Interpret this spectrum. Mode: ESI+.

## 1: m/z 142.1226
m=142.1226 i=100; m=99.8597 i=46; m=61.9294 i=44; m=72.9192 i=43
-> Composition C8H16NO+; not identified further. The spectrum may be mixed. RT 27 s. Collision energy 35.

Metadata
Instrument: Q Exactive
Method: HILIC positive mode DDA
Latitude and longitude as deposited: 48.15 N, 123.01 W
Material: marine particulate matter on filter
Setting: Puget Sound seawater, 8 m depth, summer
Treatment: 13C7,15N-labelled homarine
Time: 48 hours
Dose: 90 nM
Data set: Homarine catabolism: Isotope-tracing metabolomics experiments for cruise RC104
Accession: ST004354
